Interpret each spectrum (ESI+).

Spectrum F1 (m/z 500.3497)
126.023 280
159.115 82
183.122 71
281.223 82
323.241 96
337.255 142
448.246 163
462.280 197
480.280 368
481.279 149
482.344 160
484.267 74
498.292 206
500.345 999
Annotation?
No confident match or formula. Retention time: 3.6 min.

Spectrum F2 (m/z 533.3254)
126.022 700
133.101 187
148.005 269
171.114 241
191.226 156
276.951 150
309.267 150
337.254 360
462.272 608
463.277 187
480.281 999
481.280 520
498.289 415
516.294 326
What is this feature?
Composition C26H49N2O7S+; not identified further. Retention time: 3.7 min.

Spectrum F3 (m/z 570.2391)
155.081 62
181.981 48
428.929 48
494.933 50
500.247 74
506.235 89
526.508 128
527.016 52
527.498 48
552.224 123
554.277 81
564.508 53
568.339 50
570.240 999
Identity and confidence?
Fragments with one fitting formula: 155.081 C7H11N2O2+. Retention time: 3.8 min.

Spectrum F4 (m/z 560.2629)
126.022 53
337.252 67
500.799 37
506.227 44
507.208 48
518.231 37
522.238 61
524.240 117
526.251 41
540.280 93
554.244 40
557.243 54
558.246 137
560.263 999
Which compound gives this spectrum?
Mass differences fit 2 H2O to 524.240. Retention time: 4.2 min.

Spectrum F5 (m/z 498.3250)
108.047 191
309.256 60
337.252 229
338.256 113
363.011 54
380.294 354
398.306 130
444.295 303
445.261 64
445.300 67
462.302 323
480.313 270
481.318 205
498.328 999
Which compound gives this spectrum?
Mass differences fit H2O to 480.313, 2 H2O to 462.302. Tentative formulas, best first: C27H48NO5S+ (58% of fragment height). If right, neutral C27H47NO5S, [M+H]+. If C27H48NO5S+: peaks explained: 480.313 C27H46NO4S+, 462.302 C27H44NO3S+, 444.295 C27H42NO2S+, 398.306 C26H40NO2+, 380.294 C26H38NO+, 337.252 C24H33O+, 108.047 C3H10NOS+. Retention time: 4.5 min.

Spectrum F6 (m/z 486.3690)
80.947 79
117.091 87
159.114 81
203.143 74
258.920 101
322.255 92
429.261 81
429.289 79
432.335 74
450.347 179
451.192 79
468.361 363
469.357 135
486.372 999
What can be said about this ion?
Mass differences fit 2 H2O to 450.347. Fragments with one fitting formula: 117.091 C6H13O2+. Retention time: 4.8 min.

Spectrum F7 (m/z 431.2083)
107.085 40
111.045 53
129.053 44
133.065 999 C9H9O+
134.068 75
244.974 38
279.118 58
297.133 388 C15H21O6+
298.150 57
317.203 53
320.813 41
326.996 38
343.137 42
429.283 173
Which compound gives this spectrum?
Best ion formula, uncertain: C24H31O7+. A better scan would help confirm this. Retention time: 5.7 min.

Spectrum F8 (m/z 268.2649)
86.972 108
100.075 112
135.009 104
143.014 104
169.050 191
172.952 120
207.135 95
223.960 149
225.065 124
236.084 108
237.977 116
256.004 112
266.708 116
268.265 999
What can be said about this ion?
Best ion formula, uncertain: C17H34NO+. A better scan would help confirm this. Much of the strong signal is not assigned to this ion. Retention time: 6.0 min.

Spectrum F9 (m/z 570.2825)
81.069 53
121.092 53
131.002 54
217.818 51
238.018 53
385.273 999 C25H37O3+
386.284 267
387.279 79
479.809 77
505.696 53
518.223 61
540.006 94
551.369 51
568.284 72
Best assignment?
Best ion formula, uncertain: C28H45NO9P+. Class: Glycerophospholipids. Retention time: 6.7 min.

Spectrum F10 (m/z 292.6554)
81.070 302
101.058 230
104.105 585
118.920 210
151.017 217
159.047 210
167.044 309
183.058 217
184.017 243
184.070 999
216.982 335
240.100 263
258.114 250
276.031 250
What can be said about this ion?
Fragments with one fitting formula: 81.070 C6H9+. Retention time: 7.3 min.

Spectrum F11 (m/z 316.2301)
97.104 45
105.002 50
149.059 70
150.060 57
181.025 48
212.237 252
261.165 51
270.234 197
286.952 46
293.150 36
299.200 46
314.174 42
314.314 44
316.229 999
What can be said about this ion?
Best ion formula, uncertain: C17H34NO2S+. A better scan would help confirm this. Retention time: 7.3 min.

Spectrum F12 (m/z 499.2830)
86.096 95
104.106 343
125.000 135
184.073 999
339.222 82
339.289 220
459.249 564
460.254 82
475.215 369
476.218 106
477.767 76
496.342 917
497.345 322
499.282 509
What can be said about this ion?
Fragments with one fitting formula: 104.106 C5H14NO+, 86.096 C5H12N+. Often a marker: 104.106 (choline); isomers are possible. Retention time: 7.4 min.

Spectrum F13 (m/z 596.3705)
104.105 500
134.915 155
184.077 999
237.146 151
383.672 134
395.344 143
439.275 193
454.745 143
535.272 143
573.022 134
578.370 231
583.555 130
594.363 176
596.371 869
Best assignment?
Best ion formula, uncertain: C32H55NO7P+. A better scan would help confirm this. Much of the strong signal is not assigned to this ion. Retention time: 7.6 min.

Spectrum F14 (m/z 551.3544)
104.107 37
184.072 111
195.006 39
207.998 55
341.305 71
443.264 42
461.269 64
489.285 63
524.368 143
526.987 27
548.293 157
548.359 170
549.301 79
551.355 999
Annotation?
Fragments with one fitting formula: 104.107 C5H14NO+. Often a marker: 104.107 (choline); isomers are possible. Retention time: 8.1 min.

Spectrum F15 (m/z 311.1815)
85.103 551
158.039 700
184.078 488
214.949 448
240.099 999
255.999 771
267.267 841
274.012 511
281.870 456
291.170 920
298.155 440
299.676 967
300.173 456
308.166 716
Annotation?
Not annotated. Retention time: 8.2 min.

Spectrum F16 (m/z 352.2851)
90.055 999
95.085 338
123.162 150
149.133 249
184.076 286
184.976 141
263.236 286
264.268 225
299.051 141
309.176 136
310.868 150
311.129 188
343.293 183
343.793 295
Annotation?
Tentatively the lipid FA 18:2 amide of alanine (C21H37NO3, [M+H]+). Retention time: 8.6 min.

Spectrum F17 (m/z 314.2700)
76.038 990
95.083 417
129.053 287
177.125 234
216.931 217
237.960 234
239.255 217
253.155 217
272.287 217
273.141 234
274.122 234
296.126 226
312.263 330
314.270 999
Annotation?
Best ion formula, uncertain: C18H36NO3+. Much of the strong signal is not assigned to this ion. Retention time: 8.6 min.

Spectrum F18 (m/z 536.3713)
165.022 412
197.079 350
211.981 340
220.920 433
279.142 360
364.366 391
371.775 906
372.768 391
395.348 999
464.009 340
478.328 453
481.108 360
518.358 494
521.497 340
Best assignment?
Best ion formula, uncertain: C27H55NO7P+. A better scan would help confirm this. Retention time: 9.2 min.

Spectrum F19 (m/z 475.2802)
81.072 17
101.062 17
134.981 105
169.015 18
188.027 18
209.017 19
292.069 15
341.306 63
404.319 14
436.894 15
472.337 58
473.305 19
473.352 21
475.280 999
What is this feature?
Ion C22H45NaO7P+, likely [M+Na]+ of C22H45O7P; structure open. Retention time: 9.7 min.

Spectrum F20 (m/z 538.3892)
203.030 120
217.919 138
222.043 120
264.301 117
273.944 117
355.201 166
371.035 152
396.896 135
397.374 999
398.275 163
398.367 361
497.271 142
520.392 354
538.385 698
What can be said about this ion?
Best ion formula, uncertain: C27H57NO7P+. A better scan would help confirm this. Retention time: 10.0 min.

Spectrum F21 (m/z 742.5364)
97.100 112 C7H13+
133.099 58
180.006 55 C4H7NO5P+
184.049 105
184.074 755 C5H15NO4P+
185.079 72
282.282 118
339.285 98
601.521 999 C39H69O4+
602.525 494
603.525 115
604.531 60
740.578 62
742.537 558 C41H77NO8P+ (precursor)
Annotation?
Best ion formula, uncertain: C41H77NO8P+. Class: Glycerophospholipids. Retention time: 10.5 min.

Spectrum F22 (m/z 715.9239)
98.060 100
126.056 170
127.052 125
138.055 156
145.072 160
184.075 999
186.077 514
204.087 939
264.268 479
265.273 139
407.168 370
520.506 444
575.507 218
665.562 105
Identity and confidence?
Fragments with one fitting formula: 138.055 C7H8NO2+, 98.060 C5H8NO+. Retention time: 10.6 min.

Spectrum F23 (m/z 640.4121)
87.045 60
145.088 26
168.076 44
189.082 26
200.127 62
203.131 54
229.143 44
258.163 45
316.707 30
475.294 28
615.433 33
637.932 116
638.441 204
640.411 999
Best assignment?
Fragments with one fitting formula: 168.076 C7H10N3O2+, 87.045 C4H7O2+. Retention time: 11.1 min.

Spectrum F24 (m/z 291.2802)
122.085 114 C7H10N2+•
123.092 210 C7H11N2+
249.195 41
268.899 31
269.957 31
275.161 30
275.205 26
276.267 31
291.279 999 C19H35N2+ (precursor)
Identity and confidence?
Best ion formula, uncertain: C19H35N2+. Retention time: 11.1 min.

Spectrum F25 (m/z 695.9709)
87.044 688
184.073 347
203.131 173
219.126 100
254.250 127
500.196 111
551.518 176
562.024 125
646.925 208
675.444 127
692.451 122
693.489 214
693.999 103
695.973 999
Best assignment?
Fragments with one fitting formula: 87.044 C4H7O2+. Retention time: 11.6 min.

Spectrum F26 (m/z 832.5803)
86.096 59 C5H12N+
125.002 44
146.982 145
184.073 999 C5H15NO4P+
185.077 77
283.996 41 C10H7NO7P+
647.503 72
649.518 146
650.509 67
772.492 56
773.512 149 C45H74O8P+ (C3H9N lost)
774.511 58
830.563 215
832.589 310 C48H83NO8P+ (precursor)
What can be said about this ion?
Ion C48H83NO8P+, likely [M+H]+ of C48H82NO8P; structure open. Retention time: 12.0 min.

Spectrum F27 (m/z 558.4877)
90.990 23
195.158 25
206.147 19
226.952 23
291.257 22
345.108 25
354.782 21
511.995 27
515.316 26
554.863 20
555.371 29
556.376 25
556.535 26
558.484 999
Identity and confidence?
Composition C34H65NNaO3+; not identified further. Another ion of the same compound would help confirm this. Retention time: 13.0 min.

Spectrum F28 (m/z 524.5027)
208.913 38
238.222 33
238.254 95
242.252 45
250.254 952
251.254 135
264.268 314 C18H34N+
265.275 109
268.263 225 C17H34NO+
488.488 105
489.488 47
506.495 999 C33H64NO2+ (H2O lost)
507.496 239
508.496 42
Identity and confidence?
Ion C33H66NO3+, likely [M+H]+ of C33H65NO3; structure open. A better scan would help confirm this. Retention time: 13.2 min.

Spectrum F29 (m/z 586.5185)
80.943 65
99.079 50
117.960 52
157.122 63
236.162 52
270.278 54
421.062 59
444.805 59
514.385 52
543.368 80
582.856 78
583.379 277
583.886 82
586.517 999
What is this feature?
Composition C36H69NNaO3+; not identified further. Another ion of the same compound would help confirm this. Retention time: 13.7 min.

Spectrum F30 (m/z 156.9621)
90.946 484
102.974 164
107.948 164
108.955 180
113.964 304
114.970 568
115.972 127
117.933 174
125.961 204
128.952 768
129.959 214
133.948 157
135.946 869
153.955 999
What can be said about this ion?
Reads as inorganic or metal-containing ion. Retention time: 15.0 min.

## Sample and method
Organism: Mus musculus
Mass spectrometer: maXis
Preparation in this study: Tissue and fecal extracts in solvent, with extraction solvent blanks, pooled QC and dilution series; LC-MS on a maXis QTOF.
Treatment: saline control
Material: small intestine
Project: CalTech murine model autism study
